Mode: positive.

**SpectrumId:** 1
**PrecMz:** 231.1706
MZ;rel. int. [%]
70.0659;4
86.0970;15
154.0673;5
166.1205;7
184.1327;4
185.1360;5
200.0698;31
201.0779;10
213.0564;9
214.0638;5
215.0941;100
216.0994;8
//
Composition C11H23N2O3+; not identified further. This scan alone may not settle the call. Much of the strong signal is not assigned to this ion. RT 0.7 min.

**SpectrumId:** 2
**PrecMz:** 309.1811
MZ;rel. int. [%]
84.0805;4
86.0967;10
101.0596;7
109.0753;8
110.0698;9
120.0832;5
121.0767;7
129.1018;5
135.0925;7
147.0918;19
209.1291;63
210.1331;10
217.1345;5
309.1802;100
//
Best ion formula, uncertain: C16H25N2O4+. RT 2.6 min.
Peak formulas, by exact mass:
m/z 309.1802 precursor
m/z 209.1291 C11H17N2O2+
m/z 147.0918 C9H11N2+
m/z 129.1018 C6H13N2O+
m/z 121.0767 C7H9N2+
m/z 109.0753 C6H9N2+
m/z 101.0596 C5H9O2+
m/z 86.0967 C5H12N+
m/z 84.0805 C5H10N+

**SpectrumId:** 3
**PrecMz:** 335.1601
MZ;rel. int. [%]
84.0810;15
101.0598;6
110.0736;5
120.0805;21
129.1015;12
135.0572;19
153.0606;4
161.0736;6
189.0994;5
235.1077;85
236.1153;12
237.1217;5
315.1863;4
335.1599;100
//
Ion C17H23N2O5+, likely [M+H]+ of C17H22N2O5; structure open. This scan alone may not settle the call. RT 2.7 min.
Peak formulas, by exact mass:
m/z 335.1599 precursor
m/z 236.1153 C12H16N2O3+•
m/z 235.1077 C12H15N2O3+
m/z 129.1015 C6H13N2O+
m/z 120.0805 C8H10N+
m/z 101.0598 C5H9O2+
m/z 84.0810 C5H10N+

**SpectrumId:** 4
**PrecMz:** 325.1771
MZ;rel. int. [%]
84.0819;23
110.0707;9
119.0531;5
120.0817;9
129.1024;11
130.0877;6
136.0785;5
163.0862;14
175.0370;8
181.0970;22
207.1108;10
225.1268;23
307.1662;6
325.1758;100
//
Best ion formula, uncertain: C16H25N2O5+. This scan alone may not settle the call. RT 2.7 min.

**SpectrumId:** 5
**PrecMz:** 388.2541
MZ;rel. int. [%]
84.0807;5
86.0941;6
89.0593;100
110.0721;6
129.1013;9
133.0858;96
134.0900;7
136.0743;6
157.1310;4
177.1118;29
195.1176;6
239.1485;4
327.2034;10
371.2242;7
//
[M+NH4]+ of C16H34O9, probably Octaethylene glycol, OCCOCCOCCOCCOCCOCCOCCOCCO. Class: Organooxygen compounds. RT 2.8 min.
Structure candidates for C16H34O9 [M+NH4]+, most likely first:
Octaethylene glycol, OCCOCCOCCOCCOCCOCCOCCOCCO 0.88
not listed 0.12
Peak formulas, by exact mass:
m/z 195.1176 C15H15+
m/z 177.1118 C8H17O4+ (piece *CCOCCOCCOCCO)
m/z 133.0858 C6H13O3+ (piece *CCOCCOCCO)
m/z 89.0593 C4H9O2+ (piece *CCOCCO)

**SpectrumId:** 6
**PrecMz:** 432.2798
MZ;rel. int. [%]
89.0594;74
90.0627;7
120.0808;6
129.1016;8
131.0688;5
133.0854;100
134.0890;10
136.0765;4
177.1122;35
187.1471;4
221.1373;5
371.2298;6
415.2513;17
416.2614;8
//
[M+NH4]+ of C18H38O10, probably Nonaethylene glycol, OCCOCCOCCOCCOCCOCCOCCOCCOCCO. Class: Organooxygen compounds. RT 2.9 min.
Structure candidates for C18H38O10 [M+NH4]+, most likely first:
Nonaethylene glycol, OCCOCCOCCOCCOCCOCCOCCOCCOCCO 0.85
not listed 0.15
Peak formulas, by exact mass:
m/z 221.1373 C10H21O5+ (piece *CCOCCOCCOCCOCCO)
m/z 177.1122 C8H17O4+ (piece *CCOCCOCCOCCO)
m/z 133.0854 C6H13O3+ (piece *CCOCCOCCO)
m/z 89.0594 C4H9O2+ (piece *CCOCCO)

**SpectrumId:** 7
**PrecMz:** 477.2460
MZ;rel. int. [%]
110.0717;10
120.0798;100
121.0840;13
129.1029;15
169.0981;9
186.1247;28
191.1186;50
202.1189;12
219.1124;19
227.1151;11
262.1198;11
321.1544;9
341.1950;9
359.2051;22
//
Unknown. RT 3.0 min.

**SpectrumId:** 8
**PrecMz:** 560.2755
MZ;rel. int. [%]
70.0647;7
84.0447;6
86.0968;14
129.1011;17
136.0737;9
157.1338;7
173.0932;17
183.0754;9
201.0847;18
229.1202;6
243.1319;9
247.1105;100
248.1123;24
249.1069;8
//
Ion C24H42N5O8S+, likely [M+H]+ of C24H41N5O8S; structure open. This scan alone may not settle the call. RT 3.0 min.
Structure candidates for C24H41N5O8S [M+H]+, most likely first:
CCC(C)C(NC(=O)C(C)NC(=O)C(N)CCC(=O)O)C(=O)N1CCCC1C(=O)NC(CCSC)C(=O)O 0.14
CSCCC(NC(=O)C1CCCN1C(=O)C(CC(C)C)NC(=O)C(CCC(=O)O)NC(=O)C(C)N)C(=O)O (in silico) 0.04
not listed 0.82
Peak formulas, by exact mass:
m/z 249.1069 C9H17N2O6+
m/z 201.0847 C6H11N5O3+•
m/z 183.0754 C8H11N2O3+
m/z 157.1338 C8H17N2O+
m/z 86.0968 C5H12N+
m/z 84.0447 C4H6NO+
m/z 70.0647 C4H8N+

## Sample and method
Organism or sample type: Homo sapiens
Instrument: maXis
Preparation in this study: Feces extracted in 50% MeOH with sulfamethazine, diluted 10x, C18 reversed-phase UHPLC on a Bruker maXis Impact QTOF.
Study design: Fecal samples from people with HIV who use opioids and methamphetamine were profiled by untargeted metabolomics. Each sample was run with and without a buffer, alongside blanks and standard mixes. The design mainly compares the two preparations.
Material: feces
Extract: 50% methanol
Treatment: no buffer
Method: C18 RP-UHPLC, Bruker maXis Impact
Clinical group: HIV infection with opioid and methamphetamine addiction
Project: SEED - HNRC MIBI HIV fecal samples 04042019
Tags: CMI, SEED, HIV, fecal, Human
Repository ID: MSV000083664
